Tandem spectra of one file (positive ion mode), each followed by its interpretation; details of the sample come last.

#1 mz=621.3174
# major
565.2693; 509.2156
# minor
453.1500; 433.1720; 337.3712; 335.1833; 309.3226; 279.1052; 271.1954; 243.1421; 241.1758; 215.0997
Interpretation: The ion is C33H51O7P2+. This scan alone may not settle the call. Some main peaks are unassigned, so the spectrum may be mixed. tR 68.0 min.

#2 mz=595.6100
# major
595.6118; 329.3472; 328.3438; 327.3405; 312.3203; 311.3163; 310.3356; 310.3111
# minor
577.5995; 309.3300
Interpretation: Ion formula probably C38H77N2O2+. What was isolated is the M+2 isotope of that ion. tR 68.4 min.

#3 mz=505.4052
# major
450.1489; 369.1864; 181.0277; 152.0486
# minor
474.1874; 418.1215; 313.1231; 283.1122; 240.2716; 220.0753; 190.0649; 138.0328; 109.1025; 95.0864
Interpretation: Small ions: 109.1025 C8H13+, 95.0864 C7H11+. tR 67.5 min.

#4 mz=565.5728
# major
327.3405 [C20H43N2O+]; 310.3138 [C20H40NO+]; 309.3297 [C20H41N2+]; 299.3091 [C18H39N2O+]; 282.2823 [C18H36NO+]; 281.2984 [C18H37N2+]
# minor
565.5721 [C36H73N2O2+ precursor]
Interpretation: Likely N-[2-(hexadecanoylamino)ethyl]octadecanamide, CCCCCCCCCCCCCCCCCC(=O)NCCNC(=O)CCCCCCCCCCCCCCC or a close isomer (C36H72N2O2, [M+H]+). Class: Fatty Acyls. Confidence 0.73. tR 67.5 min.
Structure candidates for C36H72N2O2 [M+H]+, most likely first: N-[2-(hexadecanoylamino)ethyl]octadecanamide, CCCCCCCCCCCCCCCCCC(=O)NCCNC(=O)CCCCCCCCCCCCCCC: 0.73 | none of these: 0.27

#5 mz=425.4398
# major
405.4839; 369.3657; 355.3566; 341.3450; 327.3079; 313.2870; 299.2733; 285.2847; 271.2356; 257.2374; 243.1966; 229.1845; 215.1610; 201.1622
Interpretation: Ion formula probably C28H57O2+. Some main peaks are unassigned, so the spectrum may be mixed. tR 69.0 min.

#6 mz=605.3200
# major
605.3222 [C33H51O6P2+ precursor]; 335.1807; 279.1174 [C15H20O3P+]; 271.2085 [C19H27O+]; 264.2715
# minor
265.2599; 223.0545 [C11H12O3P+]; 215.1452 [C15H19O+]; 123.1181 [C9H15+]; 121.1024 [C9H13+]; 111.1181 [C8H15+]; 109.1024 [C8H13+]; 97.1022 [C7H13+]; 95.0866 [C7H11+]
Interpretation: [M+H]+ of C33H50O6P2; best candidate, uncertain: Bis (2,4-di-tert-butylphenyl) pentaerythritol diphosphite, CC(C)(C)c1ccc(OP2OCC3(CO2)COP(Oc2ccc(C(C)(C)C)cc2C(C)(C)C)OC3)c(C(C)(C)C)c1. Confidence 0.52. tR 69.1 min.
Structure candidates for C33H50O6P2 [M+H]+, most likely first: Bis (2,4-di-tert-butylphenyl) pentaerythritol diphosphite, CC(C)(C)c1ccc(OP2OCC3(CO2)COP(Oc2ccc(C(C)(C)C)cc2C(C)(C)C)OC3)c(C(C)(C)C)c1: 0.52 | CC(C)Cc1ccc(OP2OCC3(COP(Oc4ccc(C(C)(C)C)cc4CC(C)C)OC3)CO2)c(C(C)(C)C)c1: 0.13 | none of these: 0.35

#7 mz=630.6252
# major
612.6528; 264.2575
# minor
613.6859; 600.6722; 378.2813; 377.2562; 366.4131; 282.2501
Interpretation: The ion is C42H80NO2+. This scan alone may not settle the call. Some main peaks are unassigned, so the spectrum may be mixed. tR 69.2 min.

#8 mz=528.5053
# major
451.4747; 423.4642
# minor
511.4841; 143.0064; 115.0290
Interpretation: Ion formula probably C32H66NO4+. This scan alone may not settle the call. tR 68.8 min.

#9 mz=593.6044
# major
327.3272 [C21H43O2+]; 309.3438
# minor
575.6526; 337.3573; 310.2695
Interpretation: The ion is C38H77N2O2+. This scan alone may not settle the call. Confidence 0.91. tR 67.8 min.

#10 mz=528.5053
# major
528.5073 [C32H66NO4+ precursor]; 473.1123; 451.4549 [C30H59O2+ (C2H7NO2 lost)]; 423.4243 [C28H55O2+]; 262.2552 [C18H32N+]; 143.1079 [C8H15O2+]; 115.0765 [C6H11O2+]
# minor
437.4410 [C29H57O2+ (C3H9NO2 lost)]; 414.4423; 397.4086 [C26H53O2+]; 379.0680; 298.9164; 245.2276 [C18H29+]; 194.9146
Interpretation: Ion formula probably C32H66NO4+. Confidence 0.77. tR 68.8 min.

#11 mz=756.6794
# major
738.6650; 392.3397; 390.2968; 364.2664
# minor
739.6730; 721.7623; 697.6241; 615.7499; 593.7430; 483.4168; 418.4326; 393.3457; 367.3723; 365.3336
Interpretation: Ion formula probably C45H90NO7+. tR 67.7 min.

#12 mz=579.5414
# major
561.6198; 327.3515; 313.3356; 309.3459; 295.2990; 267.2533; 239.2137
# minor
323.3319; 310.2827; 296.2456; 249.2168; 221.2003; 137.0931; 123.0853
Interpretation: The ion is C37H71O4+. This scan alone may not settle the call. Some main peaks are unassigned, so the spectrum may be mixed. tR 68.8 min.

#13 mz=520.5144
# major
282.2825 [C18H36NO+]; 256.2665 [C16H34NO+]
# minor
265.2557 [C18H33O+]; 264.2719; 247.2449 [C18H31+]; 149.1342; 135.1184; 128.1084; 121.1026; 114.0927; 111.1182; 109.1025; 97.1024; 95.0867
Interpretation: [M+H]+ of C34H65NO2; a weak lead is N-hexadecanoyloctadec-9-enamide, CCCCCCCCC=CCCCCCCCC(=O)NC(=O)CCCCCCCCCCCCCCC or something close to it. Confidence 0.61. tR 68.2 min.
Structure candidates for C34H65NO2 [M+H]+, most likely first: N-hexadecanoyloctadec-9-enamide, CCCCCCCCC=CCCCCCCCC(=O)NC(=O)CCCCCCCCCCCCCCC: 0.61 | none of these: 0.39

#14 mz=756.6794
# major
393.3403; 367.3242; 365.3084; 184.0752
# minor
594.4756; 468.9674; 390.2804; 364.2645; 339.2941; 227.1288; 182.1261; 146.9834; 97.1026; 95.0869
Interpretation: Small ions: 97.1026 C7H13+, 95.0869 C7H11+. tR 67.7 min.

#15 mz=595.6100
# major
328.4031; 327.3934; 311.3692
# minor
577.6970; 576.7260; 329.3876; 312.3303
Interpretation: Ion formula probably C38H77N2O2+. What was isolated is the M+2 isotope of that ion. tR 68.4 min.

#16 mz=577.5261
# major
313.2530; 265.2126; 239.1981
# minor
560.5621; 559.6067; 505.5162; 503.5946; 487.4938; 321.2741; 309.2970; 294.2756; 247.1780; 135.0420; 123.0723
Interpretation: The ion is C37H69O4+. This scan alone may not settle the call. Some main peaks are unassigned, so the spectrum may be mixed. tR 67.6 min.

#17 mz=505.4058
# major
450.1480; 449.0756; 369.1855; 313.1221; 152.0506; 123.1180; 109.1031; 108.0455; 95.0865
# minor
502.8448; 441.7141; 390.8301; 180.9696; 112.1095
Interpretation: Small ions: 123.1180 C9H15+, 109.1031 C8H13+, 95.0865 C7H11+. tR 68.7 min.

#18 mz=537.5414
# major
299.3092 [C18H39N2O+]; 282.2824 [C18H36NO+]; 281.2986 [C18H37N2+]
# minor
537.5488; 327.3405 [C20H43N2O+]; 310.3139 [C20H40NO+]; 309.3297 [C20H41N2+]; 271.2776 [C16H35N2O+]; 254.2508 [C16H32NO+]; 253.2670 [C16H33N2+]; 101.0245
Interpretation: C34H69N2O2+; most likely C34H68N2O2 as [M+H]+. No structure assigned. Class: Fatty Acyls. Confidence 0.99. tR 67.5 min.
Structure candidates for C34H68N2O2 [M+H]+, most likely first: N-[2-(hexadecanoylamino)ethyl]hexadecanamide, CCCCCCCCCCCCCCCC(=O)NCCNC(=O)CCCCCCCCCCCCCCC: 0.30 | CCCCCCCCCCCCCCCCCC(=O)NCCNC(=O)CCCCCCCCCCCCC (in silico): 0.04 | none of these: 0.66

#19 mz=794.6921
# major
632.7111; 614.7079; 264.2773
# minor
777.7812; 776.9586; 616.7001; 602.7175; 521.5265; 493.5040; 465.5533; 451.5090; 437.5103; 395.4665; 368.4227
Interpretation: The ion is C48H92NO7+. This scan alone may not settle the call. Some main peaks are unassigned, so the spectrum may be mixed. tR 69.1 min.

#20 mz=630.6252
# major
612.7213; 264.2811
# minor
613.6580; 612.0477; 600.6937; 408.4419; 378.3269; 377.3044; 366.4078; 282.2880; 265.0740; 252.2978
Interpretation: The ion is C42H80NO2+. This scan alone may not settle the call. Some main peaks are unassigned, so the spectrum may be mixed. tR 69.2 min.

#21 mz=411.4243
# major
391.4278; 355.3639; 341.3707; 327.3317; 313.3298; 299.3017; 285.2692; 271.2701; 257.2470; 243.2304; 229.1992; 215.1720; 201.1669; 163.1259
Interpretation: Ion formula probably C27H55O2+. This scan alone may not settle the call. Some main peaks are unassigned, so the spectrum may be mixed. tR 68.4 min.

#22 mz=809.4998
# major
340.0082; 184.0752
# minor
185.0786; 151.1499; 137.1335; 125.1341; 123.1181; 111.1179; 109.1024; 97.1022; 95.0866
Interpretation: Small ions: 123.1181 C9H15+, 111.1179 C8H15+, 109.1024 C8H13+, 97.1022 C7H13+, 95.0866 C7H11+. tR 67.4 min.

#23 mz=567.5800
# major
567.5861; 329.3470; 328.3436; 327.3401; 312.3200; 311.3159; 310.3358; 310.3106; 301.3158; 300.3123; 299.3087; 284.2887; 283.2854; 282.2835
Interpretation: The ion is C36H73N2O2+. What was isolated is the M+2 isotope of that ion. tR 67.9 min.

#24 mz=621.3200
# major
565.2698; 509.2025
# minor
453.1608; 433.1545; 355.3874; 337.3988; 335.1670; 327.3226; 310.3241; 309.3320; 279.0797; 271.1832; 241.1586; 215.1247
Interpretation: The ion is C33H51O7P2+. This scan alone may not settle the call. Some main peaks are unassigned, so the spectrum may be mixed. tR 69.0 min.

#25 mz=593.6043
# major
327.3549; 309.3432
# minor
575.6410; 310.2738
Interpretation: Likely CCCCCCCCCCCCCCCCCC(=O)NCCNC(=O)CCCCCCCCCCCCCCCCC or a close isomer (C38H76N2O2, [M+H]+). This scan alone may not settle the call. Confidence 0.71. tR 68.8 min.
Structure candidates for C38H76N2O2 [M+H]+, most likely first: CCCCCCCCCCCCCCCCCC(=O)NCCNC(=O)CCCCCCCCCCCCCCCCC: 0.71 | none of these: 0.29

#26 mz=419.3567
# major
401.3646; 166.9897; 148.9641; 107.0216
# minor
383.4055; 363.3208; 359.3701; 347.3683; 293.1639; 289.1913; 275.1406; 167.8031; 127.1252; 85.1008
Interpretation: The ion is C27H47O3+. This scan alone may not settle the call. Some main peaks are unassigned, so the spectrum may be mixed. tR 67.9 min.

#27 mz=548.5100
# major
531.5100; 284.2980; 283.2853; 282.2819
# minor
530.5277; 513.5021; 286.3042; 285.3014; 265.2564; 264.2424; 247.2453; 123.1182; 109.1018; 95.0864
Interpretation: Candidate ion formulas, none certain: C35H66NO3+, score 0.54. The first would be C35H65NO3 as [M+H]+. Assuming C35H66NO3+: peaks explained: 284.2980 C18H38NO+, 282.2819 C18H36NO+, 265.2564 C18H33O+, 247.2453 C18H31+, 123.1182 C9H15+, 109.1018 C8H13+, 95.0864 C7H11+. tR 68.5 min.

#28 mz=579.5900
# major
327.3408 [C20H43N2O+]; 313.3248 [C19H41N2O+]; 310.3141 [C20H40NO+]; 309.3301 [C20H41N2+]; 296.2982 [C19H38NO+]; 295.3143 [C19H39N2+]
# minor
341.3564; 324.3298; 282.2827 [C18H36NO+]; 109.1025; 97.1024; 95.0867 [C7H11+]
Interpretation: [M+H]+ of C37H74N2O2; a weak lead is N-[2-(heptadecanoylamino)ethyl]octadecanamide, CCCCCCCCCCCCCCCCCC(=O)NCCNC(=O)CCCCCCCCCCCCCCCC or something close to it. Confidence 0.66. tR 67.5 min.
Structure candidates for C37H74N2O2 [M+H]+, most likely first: N-[2-(heptadecanoylamino)ethyl]octadecanamide, CCCCCCCCCCCCCCCCCC(=O)NCCNC(=O)CCCCCCCCCCCCCCCC: 0.66 | none of these: 0.34

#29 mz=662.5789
# major
341.3086 [C21H41O3+]
# minor
361.2775 [C23H37O3+]; 287.2418 [C20H31O+]; 269.2291 [C20H29+]; 203.1812 [C15H23+]; 151.1498 [C11H19+]; 133.1023 [C10H13+]; 123.1175 [C9H15+]; 121.1023 [C9H13+]; 119.0872 [C9H11+]; 111.1185 [C8H15+]; 109.1021 [C8H13+]; 97.1023 [C7H13+]; 95.0867 [C7H11+]
Interpretation: Ion formula probably C41H76NO5+. tR 67.7 min.

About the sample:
Organism: Mus musculus
MS platform: LTQ Orbitrap Velos
Preparation in this study: Lipid extraction from about 2x10^5 dendritic cells; LC-MS in positive ion mode on an LTQ Orbitrap Velos.
This injection: treatment: mock inoculum; time: 4 h; material: dendritic cells; method: lipidomics, positive mode, LTQ Orbitrap Velos
Data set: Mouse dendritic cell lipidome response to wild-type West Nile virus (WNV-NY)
